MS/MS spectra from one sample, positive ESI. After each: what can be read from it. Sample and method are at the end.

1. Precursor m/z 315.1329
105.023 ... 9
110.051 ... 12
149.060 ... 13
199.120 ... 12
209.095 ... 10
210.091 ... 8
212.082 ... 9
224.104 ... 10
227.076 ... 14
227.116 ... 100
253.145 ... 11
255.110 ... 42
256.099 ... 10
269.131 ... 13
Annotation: C17H19N2O4+; most likely C17H18N2O4 as [M+H]+. No structure assigned. (p = 0.75). RT = 3.9 min.
Peaks:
  269.131 C16H17N2O2+ (CH2O2 lost)
  227.116 C14H15N2O+ (C3H4O3 lost)
  210.091 C14H12NO+ (C3H7NO3 lost)
  209.095 C15H13O+ (C2H6N2O3 lost)
  149.060 C9H9O2+ (C8H10N2O2 lost)

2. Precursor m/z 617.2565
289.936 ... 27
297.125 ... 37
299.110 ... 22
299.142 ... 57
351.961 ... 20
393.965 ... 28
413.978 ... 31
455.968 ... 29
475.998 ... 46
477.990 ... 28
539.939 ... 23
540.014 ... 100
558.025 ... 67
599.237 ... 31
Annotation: Best ion formula, uncertain: C29H47KNaO8S+. This ion alone may not settle the call. Some main peaks are unassigned, so the spectrum may be mixed. RT = 4.1 min

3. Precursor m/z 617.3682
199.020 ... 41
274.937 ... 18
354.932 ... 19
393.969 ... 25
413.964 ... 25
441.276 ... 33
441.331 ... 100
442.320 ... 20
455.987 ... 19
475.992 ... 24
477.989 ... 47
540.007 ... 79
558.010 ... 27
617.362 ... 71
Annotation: Best ion formula, uncertain: C33H54NaO9+. This scan alone may not settle the call. Some main peaks are unassigned, so the spectrum may be mixed. RT = 5.7 min

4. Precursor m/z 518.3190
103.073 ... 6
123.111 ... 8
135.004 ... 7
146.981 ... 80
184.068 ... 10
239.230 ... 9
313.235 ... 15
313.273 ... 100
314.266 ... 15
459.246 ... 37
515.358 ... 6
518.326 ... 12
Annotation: A weak lead: LPC 16:0, C24H50NO7P, [M+Na]+. (p = 0.61). RT = 5.8 min.
Peaks:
  518.326 precursor
  459.246 C21H41NaO7P+ (C3H9N lost)
  314.266 C18H36NO3+
  313.273 C19H37O3+
  146.981 C2H5NaO4P+

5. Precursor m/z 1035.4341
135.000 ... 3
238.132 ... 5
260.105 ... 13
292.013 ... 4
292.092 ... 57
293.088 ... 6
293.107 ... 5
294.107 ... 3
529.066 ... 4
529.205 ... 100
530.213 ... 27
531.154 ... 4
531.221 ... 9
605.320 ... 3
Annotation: Composition C64H60N4NaO8+; not identified further. Some main peaks are unassigned, so the spectrum may be mixed. RT = 6.0 min

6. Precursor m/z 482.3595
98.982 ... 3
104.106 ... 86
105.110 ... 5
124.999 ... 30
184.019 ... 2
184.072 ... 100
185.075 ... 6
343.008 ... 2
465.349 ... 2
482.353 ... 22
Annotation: Likely the lipid LPC O-16:0 (C24H52NO6P, [M+H]+). (p = 0.89). RT = 6.0 min.
Peaks:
  184.072 C5H15NO4P+
  124.999 C2H6O4P+
  104.106 C5H14NO+

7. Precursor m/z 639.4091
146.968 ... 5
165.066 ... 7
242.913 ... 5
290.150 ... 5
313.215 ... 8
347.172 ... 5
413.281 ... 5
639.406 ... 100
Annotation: C33H60NaO10+; most likely C33H60O10 as [M+Na]+. No structure assigned. This scan alone may not settle the call. (p = 0.77). RT = 6.5 min.
Peaks:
  639.406 precursor
  347.172 C16H27O8+

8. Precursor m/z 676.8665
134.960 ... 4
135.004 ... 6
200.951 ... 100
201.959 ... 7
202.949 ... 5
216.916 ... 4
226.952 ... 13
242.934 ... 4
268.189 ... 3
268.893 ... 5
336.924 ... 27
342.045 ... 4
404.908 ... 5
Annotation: Likely inorganic or metal-containing ion. (p = 0.80). RT = 8.9 min

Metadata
Source given for the study: animalia
MS platform: maXis
Preparation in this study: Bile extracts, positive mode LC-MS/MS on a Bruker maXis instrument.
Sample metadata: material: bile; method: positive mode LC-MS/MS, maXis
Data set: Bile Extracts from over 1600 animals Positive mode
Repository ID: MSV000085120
